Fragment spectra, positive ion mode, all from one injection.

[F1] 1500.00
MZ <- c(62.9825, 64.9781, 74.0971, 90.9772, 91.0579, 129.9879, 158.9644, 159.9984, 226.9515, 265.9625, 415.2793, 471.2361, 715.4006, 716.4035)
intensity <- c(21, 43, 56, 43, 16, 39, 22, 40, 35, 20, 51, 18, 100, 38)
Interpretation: Fragments with one fitting formula: 74.0971 C4H12N+. Formula: undetermined. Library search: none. It comes off at 683 s.

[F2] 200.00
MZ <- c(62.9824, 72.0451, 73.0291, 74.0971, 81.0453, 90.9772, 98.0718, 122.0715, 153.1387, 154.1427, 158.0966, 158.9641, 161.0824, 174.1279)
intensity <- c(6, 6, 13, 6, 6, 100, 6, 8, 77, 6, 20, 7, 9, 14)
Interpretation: Fragments with one fitting formula: 73.0291 C3H5O2+. Formula: undetermined. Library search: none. It comes off at 683 s.

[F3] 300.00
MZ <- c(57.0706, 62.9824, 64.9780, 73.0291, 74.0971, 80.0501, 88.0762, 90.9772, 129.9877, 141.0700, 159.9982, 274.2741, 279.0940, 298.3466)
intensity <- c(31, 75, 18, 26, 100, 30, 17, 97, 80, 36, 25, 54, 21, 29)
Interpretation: Fragments with one fitting formula: 80.0501 C5H6N+, 74.0971 C4H12N+, 73.0291 C3H5O2+. Formula: undetermined. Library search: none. It comes off at 683 s.

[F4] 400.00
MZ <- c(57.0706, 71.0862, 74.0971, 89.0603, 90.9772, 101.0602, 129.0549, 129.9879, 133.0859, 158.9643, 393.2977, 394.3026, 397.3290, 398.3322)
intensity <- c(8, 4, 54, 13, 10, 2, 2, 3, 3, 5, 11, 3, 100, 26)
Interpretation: Likely inorganic or metal-containing ion. This scan alone may not settle the call. Estimated probability 0.78. It comes off at 684 s.

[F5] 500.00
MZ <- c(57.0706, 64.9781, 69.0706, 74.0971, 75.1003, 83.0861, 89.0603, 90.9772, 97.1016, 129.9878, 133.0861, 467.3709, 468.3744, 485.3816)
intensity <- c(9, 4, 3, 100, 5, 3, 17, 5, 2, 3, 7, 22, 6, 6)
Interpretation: Fragments with one fitting formula: 133.0861 C6H13O3+, 89.0603 C4H9O2+, 74.0971 C4H12N+. Commonly read as 89.0603 (polyethylene glycol unit), though other structures fit. Formula: undetermined. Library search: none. It comes off at 684 s.

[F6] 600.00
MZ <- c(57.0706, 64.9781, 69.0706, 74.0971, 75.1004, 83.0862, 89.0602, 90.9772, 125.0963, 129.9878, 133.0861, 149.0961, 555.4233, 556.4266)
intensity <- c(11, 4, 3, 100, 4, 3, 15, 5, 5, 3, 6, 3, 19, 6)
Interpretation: Fragments with one fitting formula: 133.0861 C6H13O3+, 89.0602 C4H9O2+, 74.0971 C4H12N+. Commonly read as 89.0602 (polyethylene glycol unit), though other structures fit. Formula: undetermined. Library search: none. It comes off at 684 s.

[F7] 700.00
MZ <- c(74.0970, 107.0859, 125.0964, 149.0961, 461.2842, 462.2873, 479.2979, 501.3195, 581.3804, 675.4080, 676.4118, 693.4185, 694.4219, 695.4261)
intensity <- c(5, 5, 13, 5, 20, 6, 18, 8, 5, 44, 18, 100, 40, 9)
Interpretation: Fragments with one fitting formula: 149.0961 C10H13O+, 125.0964 C8H13O+, 107.0859 C8H11+. Formula: undetermined. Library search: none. It comes off at 684 s.

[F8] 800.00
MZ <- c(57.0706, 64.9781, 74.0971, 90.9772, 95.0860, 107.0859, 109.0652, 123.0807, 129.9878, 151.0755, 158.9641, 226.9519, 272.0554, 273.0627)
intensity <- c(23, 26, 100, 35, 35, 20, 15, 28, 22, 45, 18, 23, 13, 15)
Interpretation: Fragments with one fitting formula: 123.0807 C8H11O+, 95.0860 C7H11+, 74.0971 C4H12N+. Formula: undetermined. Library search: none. It comes off at 684 s.

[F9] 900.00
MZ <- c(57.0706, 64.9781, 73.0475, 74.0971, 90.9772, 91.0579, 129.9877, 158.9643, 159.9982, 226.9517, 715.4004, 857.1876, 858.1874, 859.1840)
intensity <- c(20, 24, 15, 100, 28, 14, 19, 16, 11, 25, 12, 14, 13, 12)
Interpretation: Fragments with one fitting formula: 74.0971 C4H12N+. Formula: undetermined. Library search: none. It comes off at 684 s.

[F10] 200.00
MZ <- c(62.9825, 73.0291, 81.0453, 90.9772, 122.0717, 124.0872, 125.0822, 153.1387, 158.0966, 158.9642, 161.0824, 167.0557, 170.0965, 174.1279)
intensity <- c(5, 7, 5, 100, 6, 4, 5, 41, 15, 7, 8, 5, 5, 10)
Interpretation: Fragments with one fitting formula: 73.0291 C3H5O2+. Formula: undetermined. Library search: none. It comes off at 685 s.

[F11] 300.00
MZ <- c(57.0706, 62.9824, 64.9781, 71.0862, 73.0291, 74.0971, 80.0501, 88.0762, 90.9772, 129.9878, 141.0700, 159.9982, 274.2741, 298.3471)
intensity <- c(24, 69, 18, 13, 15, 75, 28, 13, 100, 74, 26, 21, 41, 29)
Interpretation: Fragments with one fitting formula: 80.0501 C5H6N+, 74.0971 C4H12N+, 73.0291 C3H5O2+. Formula: undetermined. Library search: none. It comes off at 685 s.

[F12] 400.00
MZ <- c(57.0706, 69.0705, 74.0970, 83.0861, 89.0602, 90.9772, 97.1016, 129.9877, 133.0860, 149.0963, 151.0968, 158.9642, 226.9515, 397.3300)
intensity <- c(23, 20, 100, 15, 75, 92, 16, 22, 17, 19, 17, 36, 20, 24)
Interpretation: Likely inorganic or metal-containing ion. This scan alone may not settle the call. Estimated probability 0.78. It comes off at 686 s.

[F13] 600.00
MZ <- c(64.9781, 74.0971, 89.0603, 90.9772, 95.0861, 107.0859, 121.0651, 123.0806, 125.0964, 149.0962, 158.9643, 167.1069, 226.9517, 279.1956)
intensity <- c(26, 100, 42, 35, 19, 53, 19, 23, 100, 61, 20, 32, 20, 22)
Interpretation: Fragments with one fitting formula: 149.0962 C10H13O+, 125.0964 C8H13O+, 74.0971 C4H12N+. Formula: undetermined. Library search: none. It comes off at 686 s.

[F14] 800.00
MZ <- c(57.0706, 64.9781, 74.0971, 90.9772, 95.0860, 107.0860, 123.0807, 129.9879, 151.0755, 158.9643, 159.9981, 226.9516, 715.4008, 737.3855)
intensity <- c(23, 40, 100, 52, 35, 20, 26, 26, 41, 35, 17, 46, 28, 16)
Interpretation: Fragments with one fitting formula: 123.0807 C8H11O+, 95.0860 C7H11+, 74.0971 C4H12N+. Formula: undetermined. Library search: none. It comes off at 686 s.

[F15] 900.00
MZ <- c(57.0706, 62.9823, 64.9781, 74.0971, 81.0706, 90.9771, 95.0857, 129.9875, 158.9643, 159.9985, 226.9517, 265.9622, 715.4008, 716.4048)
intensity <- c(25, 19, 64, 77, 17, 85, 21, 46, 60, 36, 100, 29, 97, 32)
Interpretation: Fragments with one fitting formula: 95.0857 C7H11+, 81.0706 C6H9+, 74.0971 C4H12N+. Formula: undetermined. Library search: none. It comes off at 686 s.

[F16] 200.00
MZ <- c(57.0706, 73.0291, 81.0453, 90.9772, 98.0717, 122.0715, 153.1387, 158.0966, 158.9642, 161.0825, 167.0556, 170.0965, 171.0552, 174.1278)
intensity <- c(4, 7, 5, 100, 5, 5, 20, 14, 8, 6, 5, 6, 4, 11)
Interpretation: Fragments with one fitting formula: 73.0291 C3H5O2+. Formula: undetermined. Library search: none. It comes off at 687 s.

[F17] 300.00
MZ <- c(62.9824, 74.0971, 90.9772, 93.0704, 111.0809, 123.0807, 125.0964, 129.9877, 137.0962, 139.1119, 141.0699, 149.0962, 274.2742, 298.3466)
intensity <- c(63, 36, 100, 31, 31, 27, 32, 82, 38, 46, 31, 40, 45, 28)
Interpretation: Fragments with one fitting formula: 93.0704 C7H9+, 74.0971 C4H12N+. Formula: undetermined. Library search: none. It comes off at 687 s.

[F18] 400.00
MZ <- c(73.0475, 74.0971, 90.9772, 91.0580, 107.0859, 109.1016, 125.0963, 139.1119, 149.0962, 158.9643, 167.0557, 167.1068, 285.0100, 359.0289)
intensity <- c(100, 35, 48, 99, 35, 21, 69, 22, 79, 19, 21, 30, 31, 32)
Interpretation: Likely inorganic or metal-containing ion. This scan alone may not settle the call. Estimated probability 0.78. It comes off at 687 s.

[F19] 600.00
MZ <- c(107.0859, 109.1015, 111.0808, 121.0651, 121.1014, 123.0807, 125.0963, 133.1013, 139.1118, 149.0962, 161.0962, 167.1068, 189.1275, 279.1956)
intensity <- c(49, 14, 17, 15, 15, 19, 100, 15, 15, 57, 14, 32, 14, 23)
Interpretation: Fragments with one fitting formula: 149.0962 C10H13O+, 125.0963 C8H13O+, 107.0859 C8H11+. Formula: undetermined. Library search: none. It comes off at 688 s.

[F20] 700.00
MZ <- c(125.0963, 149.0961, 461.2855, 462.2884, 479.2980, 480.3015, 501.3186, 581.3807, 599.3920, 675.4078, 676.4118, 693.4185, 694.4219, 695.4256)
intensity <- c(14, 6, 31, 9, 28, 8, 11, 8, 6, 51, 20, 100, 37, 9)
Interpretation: Fragments with one fitting formula: 149.0961 C10H13O+, 125.0963 C8H13O+. Formula: undetermined. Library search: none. It comes off at 688 s.

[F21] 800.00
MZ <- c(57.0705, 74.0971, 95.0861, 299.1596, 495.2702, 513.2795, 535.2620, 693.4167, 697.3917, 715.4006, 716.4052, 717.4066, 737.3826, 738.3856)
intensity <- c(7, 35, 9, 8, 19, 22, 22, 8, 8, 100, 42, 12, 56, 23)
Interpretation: Fragments with one fitting formula: 95.0861 C7H11+, 74.0971 C4H12N+, 57.0705 C4H9+. Formula: undetermined. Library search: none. It comes off at 688 s.

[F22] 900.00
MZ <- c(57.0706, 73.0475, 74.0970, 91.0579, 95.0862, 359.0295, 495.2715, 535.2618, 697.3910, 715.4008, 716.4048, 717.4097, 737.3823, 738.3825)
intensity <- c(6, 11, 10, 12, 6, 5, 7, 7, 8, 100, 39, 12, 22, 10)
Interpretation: Fragments with one fitting formula: 95.0862 C7H11+, 74.0970 C4H12N+. Formula: undetermined. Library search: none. It comes off at 688 s.

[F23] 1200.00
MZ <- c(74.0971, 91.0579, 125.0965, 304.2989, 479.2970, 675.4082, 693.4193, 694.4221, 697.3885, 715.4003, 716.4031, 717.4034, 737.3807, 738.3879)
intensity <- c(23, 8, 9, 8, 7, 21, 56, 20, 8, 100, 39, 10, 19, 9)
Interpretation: Fragments with one fitting formula: 125.0965 C8H13O+, 74.0971 C4H12N+. Formula: undetermined. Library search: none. It comes off at 688 s.

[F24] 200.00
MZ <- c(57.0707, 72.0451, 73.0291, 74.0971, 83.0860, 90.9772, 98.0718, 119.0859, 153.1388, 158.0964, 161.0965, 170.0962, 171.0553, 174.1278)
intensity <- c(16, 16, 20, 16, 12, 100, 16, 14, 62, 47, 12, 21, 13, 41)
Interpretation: Formula: undetermined. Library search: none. It comes off at 689 s.

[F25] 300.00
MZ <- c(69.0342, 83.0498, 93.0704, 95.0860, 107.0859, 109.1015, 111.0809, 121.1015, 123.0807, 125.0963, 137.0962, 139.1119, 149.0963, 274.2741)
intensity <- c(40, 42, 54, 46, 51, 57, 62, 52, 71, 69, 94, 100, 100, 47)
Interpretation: Fragments with one fitting formula: 95.0860 C7H11+, 93.0704 C7H9+, 83.0498 C5H7O+. Formula: undetermined. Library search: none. It comes off at 689 s.

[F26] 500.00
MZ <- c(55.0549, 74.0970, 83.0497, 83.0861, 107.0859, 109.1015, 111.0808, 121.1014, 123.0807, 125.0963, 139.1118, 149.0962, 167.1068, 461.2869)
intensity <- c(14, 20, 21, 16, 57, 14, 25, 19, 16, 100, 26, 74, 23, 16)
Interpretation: Fragments with one fitting formula: 149.0962 C10H13O+, 125.0963 C8H13O+, 107.0859 C8H11+. Formula: undetermined. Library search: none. It comes off at 689 s.

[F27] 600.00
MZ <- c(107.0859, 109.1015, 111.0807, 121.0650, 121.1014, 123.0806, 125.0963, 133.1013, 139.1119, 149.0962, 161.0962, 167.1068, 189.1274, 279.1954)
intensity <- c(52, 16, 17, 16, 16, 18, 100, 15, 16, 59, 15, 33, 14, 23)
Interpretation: Fragments with one fitting formula: 149.0962 C10H13O+, 125.0963 C8H13O+, 107.0859 C8H11+. Formula: undetermined. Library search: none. It comes off at 690 s.

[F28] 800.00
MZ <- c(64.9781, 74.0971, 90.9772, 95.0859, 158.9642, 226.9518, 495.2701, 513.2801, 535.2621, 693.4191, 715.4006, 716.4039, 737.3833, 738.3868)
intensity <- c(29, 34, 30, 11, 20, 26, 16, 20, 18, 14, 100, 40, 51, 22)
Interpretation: Fragments with one fitting formula: 95.0859 C7H11+, 74.0971 C4H12N+. Formula: undetermined. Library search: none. It comes off at 690 s.

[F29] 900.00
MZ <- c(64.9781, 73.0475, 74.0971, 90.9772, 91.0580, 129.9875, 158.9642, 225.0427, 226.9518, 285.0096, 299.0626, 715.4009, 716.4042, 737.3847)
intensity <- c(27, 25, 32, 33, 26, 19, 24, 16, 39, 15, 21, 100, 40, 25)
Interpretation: Fragments with one fitting formula: 74.0971 C4H12N+. Formula: undetermined. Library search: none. It comes off at 690 s.

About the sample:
Acquired on: Q Exactive HF
Preparation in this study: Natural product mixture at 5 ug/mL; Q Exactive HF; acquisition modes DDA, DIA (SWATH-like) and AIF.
Dose: 5 ug/mL
Run type: standard
Method: data-independent acquisition (DIA/SWATH), Q Exactive HF
Material: mixture of natural product standards
Data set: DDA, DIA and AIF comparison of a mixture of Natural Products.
